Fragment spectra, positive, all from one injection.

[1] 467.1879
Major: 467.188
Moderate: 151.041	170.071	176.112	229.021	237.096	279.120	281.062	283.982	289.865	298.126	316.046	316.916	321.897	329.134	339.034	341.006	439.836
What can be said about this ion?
Ion formula C21H32NaO10+; adduct and structure open. Another ion of the same compound would help confirm this. RT = 202 s

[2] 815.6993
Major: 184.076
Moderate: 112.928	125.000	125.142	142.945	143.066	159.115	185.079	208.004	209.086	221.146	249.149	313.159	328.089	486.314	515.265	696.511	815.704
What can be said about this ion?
Likely formula C47H95N2O6P ([M+H]+, ion C47H96N2O6P+). RT = 487 s.
Peak assignments: 125.000: C2H6O4P+; 184.076: C12H10NO+; 249.149: C15H21O3+; 815.704: precursor

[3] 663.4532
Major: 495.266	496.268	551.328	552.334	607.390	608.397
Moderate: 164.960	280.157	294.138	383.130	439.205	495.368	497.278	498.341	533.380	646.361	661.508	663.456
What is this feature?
[M+H]+ of C42H63O4P; best candidate, uncertain: Tris(2,4-di-tert-butylphenyl)phosphate, CC(C)(C)c1ccc(OP(=O)(Oc2ccc(C(C)(C)C)cc2C(C)(C)C)Oc2ccc(C(C)(C)C)cc2C(C)(C)C)c(C(C)(C)C)c1. Class: Organic phosphoric acids and derivatives. RT = 631 s.
Candidates for C42H63O4P [M+H]+, with the chance of each: Tris(2,4-di-tert-butylphenyl)phosphate, CC(C)(C)c1ccc(OP(=O)(Oc2ccc(C(C)(C)C)cc2C(C)(C)C)Oc2ccc(C(C)(C)C)cc2C(C)(C)C)c(C(C)(C)C)c1 (0.52); tris(2,6-ditert-butylphenyl) phosphate, CC(C)(C)c1cccc(C(C)(C)C)c1OP(=O)(Oc1c(C(C)(C)C)cccc1C(C)(C)C)Oc1c(C(C)(C)C)cccc1C(C)(C)C (0.06); other (0.42)
Peak assignments: 294.138: C16H23O3P+•; 439.205: C26H32O4P+; 495.266: C30H40O4P+; 533.380: C39H49O+; 551.328: C34H48O4P+; 552.334: C34H49O4P+•; 607.390: C38H56O4P+; 608.397: C38H57O4P+•; 663.456: precursor

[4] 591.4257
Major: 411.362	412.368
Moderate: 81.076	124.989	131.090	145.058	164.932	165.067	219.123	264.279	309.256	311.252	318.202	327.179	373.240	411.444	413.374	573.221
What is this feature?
Best ion formula, uncertain: C35H59O7+. RT = 509 s

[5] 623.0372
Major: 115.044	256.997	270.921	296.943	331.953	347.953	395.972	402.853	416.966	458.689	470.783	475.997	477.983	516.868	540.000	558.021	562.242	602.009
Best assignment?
Reads as inorganic or metal-containing ion. RT = 135 s

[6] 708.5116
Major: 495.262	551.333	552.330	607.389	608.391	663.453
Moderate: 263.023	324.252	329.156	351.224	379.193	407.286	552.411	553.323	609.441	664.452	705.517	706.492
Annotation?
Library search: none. No formula scored well. Neutral losses: C2H7N to 663.453. RT = 630 s

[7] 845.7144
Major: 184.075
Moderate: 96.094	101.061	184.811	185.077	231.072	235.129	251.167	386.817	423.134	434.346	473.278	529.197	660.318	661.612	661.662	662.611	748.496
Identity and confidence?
Best ion formula, uncertain: C48H98N2O7P+. A better scan would help confirm this. RT = 541 s

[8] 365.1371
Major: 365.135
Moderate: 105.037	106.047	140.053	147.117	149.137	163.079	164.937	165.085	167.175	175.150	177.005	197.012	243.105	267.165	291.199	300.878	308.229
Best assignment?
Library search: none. No formula scored well. Low-mass fragments fit 147.117 C11H15+. RT = 434 s

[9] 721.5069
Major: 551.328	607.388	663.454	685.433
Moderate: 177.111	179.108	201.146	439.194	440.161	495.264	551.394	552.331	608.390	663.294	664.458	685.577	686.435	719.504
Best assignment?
Best ion formula, uncertain: C44H70N2O4P+. Another ion of the same compound would help confirm this. RT = 638 s.
Peak assignments: 495.264: C30H40O4P+; 551.328: C34H48O4P+; 607.388: C38H56O4P+; 608.390: C37H55NO4P+; 663.454: C42H64O4P+

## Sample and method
Species: Mus musculus
Instrument: maXis
Study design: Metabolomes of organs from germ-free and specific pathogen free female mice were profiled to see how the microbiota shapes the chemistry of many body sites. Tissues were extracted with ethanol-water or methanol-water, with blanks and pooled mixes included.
Sample: genotype: germ free; health: healthy; sex: female; extract: ethanol-water (9:1); method: extraction ethanol-water (9:1); C18 positive ESI
Title: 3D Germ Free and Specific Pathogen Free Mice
Tags: mouse
Repository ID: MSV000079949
